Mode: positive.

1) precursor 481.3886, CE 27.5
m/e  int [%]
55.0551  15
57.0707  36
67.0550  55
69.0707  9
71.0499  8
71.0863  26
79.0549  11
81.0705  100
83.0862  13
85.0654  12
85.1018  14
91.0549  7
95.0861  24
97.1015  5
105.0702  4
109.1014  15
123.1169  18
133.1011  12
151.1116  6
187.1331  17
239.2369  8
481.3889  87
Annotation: Tentative composition C29H53O5+. Confidence 0.63.
Peaks: m/z 481.3889 precursor; m/z 239.2369 C16H31O+; m/z 187.1331 C10H19O3+; m/z 151.1116 C10H15O+; m/z 133.1011 C10H13+; m/z 123.1169 C9H15+; m/z 109.1014 C8H13+; m/z 105.0702 C8H9+; m/z 97.1015 C7H13+; m/z 95.0861 C7H11+; m/z 91.0549 C7H7+; m/z 85.1018 C6H13+; m/z 85.0654 C5H9O+; m/z 83.0862 C6H11+; m/z 81.0705 C6H9+; m/z 79.0549 C6H7+; m/z 71.0863 C5H11+; m/z 71.0499 C4H7O+; m/z 69.0707 C5H9+; m/z 67.0550 C5H7+; m/z 57.0707 C4H9+; m/z 55.0551 C4H7+

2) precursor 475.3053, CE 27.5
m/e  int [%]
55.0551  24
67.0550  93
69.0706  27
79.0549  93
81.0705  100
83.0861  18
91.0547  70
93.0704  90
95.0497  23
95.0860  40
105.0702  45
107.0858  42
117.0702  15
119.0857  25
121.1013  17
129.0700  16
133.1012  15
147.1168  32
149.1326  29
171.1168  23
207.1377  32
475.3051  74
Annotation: Tentative composition C28H43O6+. Confidence 0.59.
Peaks: m/z 475.3051 precursor; m/z 207.1377 C13H19O2+; m/z 171.1168 C13H15+; m/z 149.1326 C11H17+; m/z 147.1168 C11H15+; m/z 133.1012 C10H13+; m/z 129.0700 C10H9+; m/z 121.1013 C9H13+; m/z 119.0857 C9H11+; m/z 117.0702 C9H9+; m/z 107.0858 C8H11+; m/z 105.0702 C8H9+; m/z 95.0860 C7H11+; m/z 95.0497 C6H7O+; m/z 93.0704 C7H9+; m/z 91.0547 C7H7+; m/z 83.0861 C6H11+; m/z 81.0705 C6H9+; m/z 79.0549 C6H7+; m/z 69.0706 C5H9+; m/z 67.0550 C5H7+; m/z 55.0551 C4H7+

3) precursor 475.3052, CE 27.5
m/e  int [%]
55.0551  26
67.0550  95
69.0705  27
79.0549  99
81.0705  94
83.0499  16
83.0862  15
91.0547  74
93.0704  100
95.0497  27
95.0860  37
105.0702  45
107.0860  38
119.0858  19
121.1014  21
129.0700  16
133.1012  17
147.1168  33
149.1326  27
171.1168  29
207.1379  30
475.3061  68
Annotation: Tentative composition C28H43O6+. Confidence 0.59.
Peaks: m/z 475.3061 precursor; m/z 207.1379 C13H19O2+; m/z 171.1168 C13H15+; m/z 149.1326 C11H17+; m/z 147.1168 C11H15+; m/z 133.1012 C10H13+; m/z 129.0700 C10H9+; m/z 121.1014 C9H13+; m/z 119.0858 C9H11+; m/z 107.0860 C8H11+; m/z 105.0702 C8H9+; m/z 95.0860 C7H11+; m/z 95.0497 C6H7O+; m/z 93.0704 C7H9+; m/z 91.0547 C7H7+; m/z 83.0862 C6H11+; m/z 83.0499 C5H7O+; m/z 81.0705 C6H9+; m/z 79.0549 C6H7+; m/z 69.0705 C5H9+; m/z 67.0550 C5H7+; m/z 55.0551 C4H7+

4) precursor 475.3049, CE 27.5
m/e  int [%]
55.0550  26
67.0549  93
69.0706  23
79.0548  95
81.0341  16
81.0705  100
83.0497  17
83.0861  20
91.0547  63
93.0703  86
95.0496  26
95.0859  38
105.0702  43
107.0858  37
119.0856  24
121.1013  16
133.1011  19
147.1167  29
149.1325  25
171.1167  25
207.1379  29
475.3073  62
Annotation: Tentative composition C28H43O6+. Confidence 0.59.
Peaks: m/z 475.3073 precursor; m/z 207.1379 C13H19O2+; m/z 171.1167 C13H15+; m/z 149.1325 C11H17+; m/z 147.1167 C11H15+; m/z 133.1011 C10H13+; m/z 121.1013 C9H13+; m/z 119.0856 C9H11+; m/z 107.0858 C8H11+; m/z 105.0702 C8H9+; m/z 95.0859 C7H11+; m/z 95.0496 C6H7O+; m/z 93.0703 C7H9+; m/z 91.0547 C7H7+; m/z 83.0861 C6H11+; m/z 83.0497 C5H7O+; m/z 81.0705 C6H9+; m/z 81.0341 C5H5O+; m/z 79.0548 C6H7+; m/z 69.0706 C5H9+; m/z 67.0549 C5H7+; m/z 55.0550 C4H7+

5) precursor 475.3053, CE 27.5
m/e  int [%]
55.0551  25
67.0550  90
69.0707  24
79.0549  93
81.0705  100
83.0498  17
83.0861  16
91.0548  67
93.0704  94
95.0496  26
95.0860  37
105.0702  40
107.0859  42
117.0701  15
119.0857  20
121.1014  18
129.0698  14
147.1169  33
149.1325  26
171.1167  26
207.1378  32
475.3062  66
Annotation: Tentative composition C28H43O6+. Confidence 0.59.
Peaks: m/z 475.3062 precursor; m/z 207.1378 C13H19O2+; m/z 171.1167 C13H15+; m/z 149.1325 C11H17+; m/z 147.1169 C11H15+; m/z 129.0698 C10H9+; m/z 121.1014 C9H13+; m/z 119.0857 C9H11+; m/z 117.0701 C9H9+; m/z 107.0859 C8H11+; m/z 105.0702 C8H9+; m/z 95.0860 C7H11+; m/z 95.0496 C6H7O+; m/z 93.0704 C7H9+; m/z 91.0548 C7H7+; m/z 83.0861 C6H11+; m/z 83.0498 C5H7O+; m/z 81.0705 C6H9+; m/z 79.0549 C6H7+; m/z 69.0707 C5H9+; m/z 67.0550 C5H7+; m/z 55.0551 C4H7+

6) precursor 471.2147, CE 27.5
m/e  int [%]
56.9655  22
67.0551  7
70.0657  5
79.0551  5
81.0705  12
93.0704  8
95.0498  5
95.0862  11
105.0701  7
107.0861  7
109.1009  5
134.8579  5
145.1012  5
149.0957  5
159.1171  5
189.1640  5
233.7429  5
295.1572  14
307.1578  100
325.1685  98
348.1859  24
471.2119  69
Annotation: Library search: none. Formula: undetermined. Small ions: 159.1171 C12H15+, 145.1012 C11H13+, 107.0861 C8H11+, 105.0701 C8H9+, 93.0704 C7H9+.

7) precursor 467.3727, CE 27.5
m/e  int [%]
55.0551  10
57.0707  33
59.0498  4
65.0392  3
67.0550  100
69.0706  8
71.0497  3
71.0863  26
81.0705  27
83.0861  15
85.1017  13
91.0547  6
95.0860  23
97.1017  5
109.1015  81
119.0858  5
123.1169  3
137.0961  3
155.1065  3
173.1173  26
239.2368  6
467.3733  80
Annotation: Tentative composition C28H51O5+. Confidence 0.81.
Peaks: m/z 467.3733 precursor; m/z 239.2368 C16H31O+; m/z 173.1173 C9H17O3+; m/z 119.0858 C9H11+; m/z 109.1015 C8H13+; m/z 97.1017 C7H13+; m/z 95.0860 C7H11+; m/z 91.0547 C7H7+; m/z 85.1017 C6H13+; m/z 83.0861 C6H11+; m/z 81.0705 C6H9+; m/z 71.0863 C5H11+; m/z 69.0706 C5H9+; m/z 67.0550 C5H7+; m/z 57.0707 C4H9+; m/z 55.0551 C4H7+

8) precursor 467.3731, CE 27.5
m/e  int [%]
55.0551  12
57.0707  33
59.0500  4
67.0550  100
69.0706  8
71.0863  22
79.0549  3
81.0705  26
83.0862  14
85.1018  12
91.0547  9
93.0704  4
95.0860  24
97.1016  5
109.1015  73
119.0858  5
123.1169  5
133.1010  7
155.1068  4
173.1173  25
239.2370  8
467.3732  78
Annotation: Tentative composition C28H51O5+. Confidence 0.81.
Peaks: m/z 467.3732 precursor; m/z 239.2370 C16H31O+; m/z 173.1173 C9H17O3+; m/z 133.1010 C10H13+; m/z 123.1169 C9H15+; m/z 119.0858 C9H11+; m/z 109.1015 C8H13+; m/z 97.1016 C7H13+; m/z 95.0860 C7H11+; m/z 91.0547 C7H7+; m/z 85.1018 C6H13+; m/z 83.0862 C6H11+; m/z 81.0705 C6H9+; m/z 71.0863 C5H11+; m/z 69.0706 C5H9+; m/z 67.0550 C5H7+; m/z 59.0500 C3H7O+; m/z 57.0707 C4H9+; m/z 55.0551 C4H7+

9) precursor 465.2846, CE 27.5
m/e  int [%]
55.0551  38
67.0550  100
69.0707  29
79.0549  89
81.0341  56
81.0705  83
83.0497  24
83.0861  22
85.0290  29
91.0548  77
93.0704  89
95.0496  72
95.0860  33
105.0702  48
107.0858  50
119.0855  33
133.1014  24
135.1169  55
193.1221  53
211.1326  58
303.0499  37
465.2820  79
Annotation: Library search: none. Formula: undetermined. Small ions: 135.1169 C10H15+, 133.1014 C10H13+, 119.0855 C9H11+, 107.0858 C8H11+, 105.0702 C8H9+, 95.0860 C7H11+, 95.0496 C6H7O+, 93.0704 C7H9+.

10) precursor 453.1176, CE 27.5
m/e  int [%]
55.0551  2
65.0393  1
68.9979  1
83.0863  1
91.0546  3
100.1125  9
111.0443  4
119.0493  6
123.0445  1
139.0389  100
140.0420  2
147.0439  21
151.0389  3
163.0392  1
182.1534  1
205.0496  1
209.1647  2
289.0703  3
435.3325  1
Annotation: Tentatively Epigallocatechin 3-O-p-coumarate, O=C(C=Cc1ccc(O)cc1)OC1Cc2c(O)cc(O)cc2OC1c1cc(O)c(O)c(O)c1 or a related isomer (C24H20O9, [M+H]+). Confidence 0.52.
Structure candidates for C24H20O9 [M+H]+, most likely first: Epigallocatechin 3-O-p-coumarate, O=C(C=Cc1ccc(O)cc1)OC1Cc2c(O)cc(O)cc2OC1c1cc(O)c(O)c(O)c1, p=0.38; not listed, p=0.62
Peaks: m/z 147.0439 C9H7O2+; m/z 139.0389 C7H7O3+; m/z 119.0493 C8H7O+; m/z 111.0443 C6H7O2+

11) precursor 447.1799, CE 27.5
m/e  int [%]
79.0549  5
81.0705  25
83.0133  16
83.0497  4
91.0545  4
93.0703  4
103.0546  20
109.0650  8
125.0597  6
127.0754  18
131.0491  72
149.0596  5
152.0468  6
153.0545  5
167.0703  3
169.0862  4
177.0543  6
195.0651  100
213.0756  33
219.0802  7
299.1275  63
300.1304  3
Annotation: Ion C27H27O6+, likely [M+H]+ of C27H26O6; structure open. Confidence 0.73.
Peaks: m/z 299.1275 C18H19O4+ loss of C9H8O2; m/z 219.0802 C16H11O+; m/z 213.0756 C10H13O5+; m/z 195.0651 C10H11O4+; m/z 177.0543 C10H9O3+; m/z 153.0545 C8H9O3+; m/z 149.0596 C9H9O2+; m/z 131.0491 C9H7O+; m/z 127.0754 C7H11O2+; m/z 125.0597 C7H9O2+; m/z 109.0650 C7H9O+; m/z 103.0546 C8H7+; m/z 93.0703 C7H9+; m/z 83.0133 C4H3O2+; m/z 81.0705 C6H9+; m/z 79.0549 C6H7+

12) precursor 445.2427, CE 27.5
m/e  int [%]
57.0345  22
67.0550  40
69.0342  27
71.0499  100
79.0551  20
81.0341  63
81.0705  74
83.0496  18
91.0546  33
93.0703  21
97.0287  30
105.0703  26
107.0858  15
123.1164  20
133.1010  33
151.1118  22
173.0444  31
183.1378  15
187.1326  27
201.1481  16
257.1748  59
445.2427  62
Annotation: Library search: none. Formula: undetermined. Small ions: 173.0444 C7H9O5+, 151.1118 C10H15O+, 133.1010 C10H13+, 123.1164 C9H15+, 107.0858 C8H11+, 105.0703 C8H9+, 97.0287 C5H5O2+, 93.0703 C7H9+, 91.0546 C7H7+, 83.0496 C5H7O+.

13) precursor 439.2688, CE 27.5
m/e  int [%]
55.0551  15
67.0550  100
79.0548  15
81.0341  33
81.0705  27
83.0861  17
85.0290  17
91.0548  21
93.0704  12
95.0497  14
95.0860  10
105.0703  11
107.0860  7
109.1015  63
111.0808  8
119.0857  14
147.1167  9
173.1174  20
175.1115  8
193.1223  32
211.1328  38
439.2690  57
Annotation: Ion C24H39O7+, likely [M+H]+ of C24H38O7; structure open. Confidence 0.75.
Peaks: m/z 439.2690 precursor; m/z 211.1328 C12H19O3+; m/z 193.1223 C12H17O2+; m/z 175.1115 C12H15O+; m/z 173.1174 C9H17O3+; m/z 147.1167 C11H15+; m/z 119.0857 C9H11+; m/z 111.0808 C7H11O+; m/z 109.1015 C8H13+; m/z 107.0860 C8H11+; m/z 105.0703 C8H9+; m/z 95.0860 C7H11+; m/z 95.0497 C6H7O+; m/z 93.0704 C7H9+; m/z 91.0548 C7H7+; m/z 85.0290 C4H5O2+; m/z 83.0861 C6H11+; m/z 81.0705 C6H9+; m/z 81.0341 C5H5O+; m/z 79.0548 C6H7+; m/z 67.0550 C5H7+; m/z 55.0551 C4H7+

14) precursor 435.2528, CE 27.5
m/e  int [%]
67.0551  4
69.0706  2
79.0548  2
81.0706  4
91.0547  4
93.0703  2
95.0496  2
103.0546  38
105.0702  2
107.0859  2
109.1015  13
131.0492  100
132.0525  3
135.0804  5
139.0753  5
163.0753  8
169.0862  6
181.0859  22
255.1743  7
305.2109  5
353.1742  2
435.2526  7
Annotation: Tentative composition C28H35O4+. Confidence 0.70.
Peaks: m/z 435.2526 precursor; m/z 305.2109 C19H29O3+ loss of C9H6O; m/z 255.1743 C18H23O+ loss of C10H12O3; m/z 181.0859 C10H13O3+; m/z 169.0862 C9H13O3+; m/z 163.0753 C10H11O2+; m/z 139.0753 C8H11O2+; m/z 135.0804 C9H11O+; m/z 131.0492 C9H7O+; m/z 109.1015 C8H13+; m/z 103.0546 C8H7+; m/z 81.0706 C6H9+

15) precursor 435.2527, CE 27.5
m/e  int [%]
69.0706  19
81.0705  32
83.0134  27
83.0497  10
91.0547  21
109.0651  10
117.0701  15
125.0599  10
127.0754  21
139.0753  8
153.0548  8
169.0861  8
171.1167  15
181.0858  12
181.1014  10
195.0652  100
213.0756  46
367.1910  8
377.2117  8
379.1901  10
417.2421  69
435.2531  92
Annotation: Tentative composition C28H35O4+. Confidence 0.70.
Peaks: m/z 435.2531 precursor; m/z 417.2421 C28H33O3+ loss of H2O; m/z 379.1901 C24H27O4+ loss of C4H8; m/z 377.2117 C25H29O3+ loss of C3H6O; m/z 367.1910 C23H27O4+ loss of C5H8; m/z 195.0652 C10H11O4+; m/z 181.1014 C14H13+; m/z 181.0858 C10H13O3+; m/z 171.1167 C13H15+; m/z 169.0861 C9H13O3+; m/z 153.0548 C8H9O3+; m/z 139.0753 C8H11O2+; m/z 127.0754 C7H11O2+; m/z 125.0599 C7H9O2+; m/z 117.0701 C9H9+; m/z 109.0651 C7H9O+; m/z 91.0547 C7H7+; m/z 83.0497 C5H7O+; m/z 83.0134 C4H3O2+; m/z 81.0705 C6H9+; m/z 69.0706 C5H9+

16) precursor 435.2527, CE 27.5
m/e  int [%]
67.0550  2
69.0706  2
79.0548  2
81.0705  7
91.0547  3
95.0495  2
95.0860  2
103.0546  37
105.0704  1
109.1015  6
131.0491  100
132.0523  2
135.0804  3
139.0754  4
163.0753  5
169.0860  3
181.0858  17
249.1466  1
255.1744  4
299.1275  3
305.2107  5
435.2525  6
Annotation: Tentative composition C28H35O4+. Confidence 0.70.
Peaks: m/z 435.2525 precursor; m/z 305.2107 C19H29O3+ loss of C9H6O; m/z 181.0858 C10H13O3+; m/z 163.0753 C10H11O2+; m/z 131.0491 C9H7O+; m/z 109.1015 C8H13+; m/z 103.0546 C8H7+; m/z 81.0705 C6H9+

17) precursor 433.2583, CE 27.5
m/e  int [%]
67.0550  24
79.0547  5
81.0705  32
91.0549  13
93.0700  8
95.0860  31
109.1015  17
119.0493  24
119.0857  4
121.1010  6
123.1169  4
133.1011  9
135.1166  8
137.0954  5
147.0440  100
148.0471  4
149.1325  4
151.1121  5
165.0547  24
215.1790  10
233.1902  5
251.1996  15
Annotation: Ion C25H37O6+, likely [M+H]+ of C25H36O6; structure open. Confidence 0.84.
Peaks: m/z 233.1902 C16H25O+; m/z 215.1790 C16H23+; m/z 165.0547 C9H9O3+; m/z 151.1121 C10H15O+; m/z 147.0440 C9H7O2+; m/z 137.0954 C9H13O+; m/z 135.1166 C10H15+; m/z 133.1011 C10H13+; m/z 123.1169 C9H15+; m/z 121.1010 C9H13+; m/z 119.0857 C9H11+; m/z 119.0493 C8H7O+; m/z 109.1015 C8H13+; m/z 95.0860 C7H11+; m/z 93.0700 C7H9+; m/z 91.0549 C7H7+; m/z 81.0705 C6H9+; m/z 79.0547 C6H7+; m/z 67.0550 C5H7+

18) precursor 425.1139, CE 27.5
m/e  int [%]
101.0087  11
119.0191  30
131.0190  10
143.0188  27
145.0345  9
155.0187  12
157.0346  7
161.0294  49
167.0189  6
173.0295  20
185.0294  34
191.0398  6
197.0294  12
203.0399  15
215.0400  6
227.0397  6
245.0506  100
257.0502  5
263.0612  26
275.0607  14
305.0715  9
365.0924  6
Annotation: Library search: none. Formula candidates: C20H22N2NaO5S+, score 0.11. Neutral losses: C6H10O5 to 263.0612, C6H12O6 to 245.0506, C12H20O10 to 101.0087.

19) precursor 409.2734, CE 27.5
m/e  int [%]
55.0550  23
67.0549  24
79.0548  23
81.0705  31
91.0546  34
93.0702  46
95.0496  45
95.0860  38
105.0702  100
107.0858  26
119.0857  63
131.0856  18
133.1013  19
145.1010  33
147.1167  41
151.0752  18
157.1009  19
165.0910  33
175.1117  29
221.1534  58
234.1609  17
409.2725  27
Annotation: Ion C27H37O3+, likely [M+H]+ of C27H36O3; structure open. Confidence 0.80.
Structure candidates for C27H36O3 [M+H]+, most likely first: Apo-10'-violaxanthal, CC(C=CC=O)=CC=CC=C(C)C=CC=C(C)C=CC12OC1(C)CC(O)CC2(C)C, p=0.23; CC(C=CC=O)=CC=CC=C(C)C=CC=C(C)C1C=C2C(C)(C)CC(O)CC2(C)O1 (in silico), p=0.05; CC(=O)CCCC(C)(C)C(=O)C=CC(C)=CC=CC(C)=CC=CC=C(C)C=CC=O, p=0.03; not listed, p=0.69
Peaks: m/z 409.2725 precursor; m/z 234.1609 C15H22O2+•; m/z 221.1534 C14H21O2+ loss of C13H16O; m/z 175.1117 C12H15O+; m/z 165.0910 C10H13O2+; m/z 157.1009 C12H13+; m/z 151.0752 C9H11O2+; m/z 147.1167 C11H15+; m/z 145.1010 C11H13+; m/z 133.1013 C10H13+; m/z 131.0856 C10H11+; m/z 119.0857 C9H11+; m/z 107.0858 C8H11+; m/z 105.0702 C8H9+; m/z 95.0860 C7H11+; m/z 95.0496 C6H7O+; m/z 93.0702 C7H9+; m/z 91.0546 C7H7+; m/z 81.0705 C6H9+; m/z 79.0548 C6H7+; m/z 67.0549 C5H7+; m/z 55.0550 C4H7+

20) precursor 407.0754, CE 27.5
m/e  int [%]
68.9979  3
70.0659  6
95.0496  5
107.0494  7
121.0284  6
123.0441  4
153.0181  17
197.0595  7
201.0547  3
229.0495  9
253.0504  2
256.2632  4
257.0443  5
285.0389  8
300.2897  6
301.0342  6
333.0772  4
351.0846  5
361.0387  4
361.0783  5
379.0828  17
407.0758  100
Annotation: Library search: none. Formula: undetermined. Small ions: 153.0181 C7H5O4+, 123.0441 C7H7O2+, 107.0494 C7H7O+, 95.0496 C6H7O+.

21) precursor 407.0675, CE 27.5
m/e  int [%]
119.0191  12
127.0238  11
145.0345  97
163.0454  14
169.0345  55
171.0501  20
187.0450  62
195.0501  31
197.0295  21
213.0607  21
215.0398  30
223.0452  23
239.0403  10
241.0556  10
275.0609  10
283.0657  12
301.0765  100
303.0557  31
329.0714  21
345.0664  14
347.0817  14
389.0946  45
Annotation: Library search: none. Formula candidates: C19H14F3N2O3S+, score 0.89. If right, neutral C19H13F3N2O3S, [M+H]+. If C19H14F3N2O3S+: fragment formulas: 345.0664 C18H12F3N2S+, 301.0765 C19H10FN2O+, 275.0609 C17H8FN2O+.

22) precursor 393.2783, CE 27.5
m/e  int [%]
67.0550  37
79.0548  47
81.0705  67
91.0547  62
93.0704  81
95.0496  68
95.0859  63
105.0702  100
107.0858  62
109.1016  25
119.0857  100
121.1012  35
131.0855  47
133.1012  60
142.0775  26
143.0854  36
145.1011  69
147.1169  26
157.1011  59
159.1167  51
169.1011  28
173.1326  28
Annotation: Ion C27H37O2+, likely [M+H]+ of C27H36O2; structure open. Likely class: Prenol lipids. Confidence 0.75.
Structure candidates for C27H36O2 [M+H]+, most likely first: 3-hydroxy-10'-apo-alpha-carotenal, CC(C=CC=O)=CC=CC=C(C)C=CC=C(C)C=CC1C(C)=CC(O)CC1(C)C, p=0.37; not listed, p=0.63
Peaks: m/z 173.1326 C13H17+; m/z 169.1011 C13H13+; m/z 159.1167 C12H15+; m/z 157.1011 C12H13+; m/z 147.1169 C11H15+; m/z 145.1011 C11H13+; m/z 143.0854 C11H11+; m/z 142.0775 C11H10+•; m/z 133.1012 C10H13+; m/z 131.0855 C10H11+; m/z 121.1012 C9H13+; m/z 119.0857 C9H11+; m/z 109.1016 C8H13+; m/z 107.0858 C8H11+; m/z 105.0702 C8H9+; m/z 95.0859 C7H11+; m/z 95.0496 C6H7O+; m/z 93.0704 C7H9+; m/z 91.0547 C7H7+; m/z 81.0705 C6H9+; m/z 79.0548 C6H7+; m/z 67.0550 C5H7+

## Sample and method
Study organism: Morella rubra
Instrument: Q Exactive
Study: Reference metabolome of Morella rubra, several tissues, redundant spectra removed
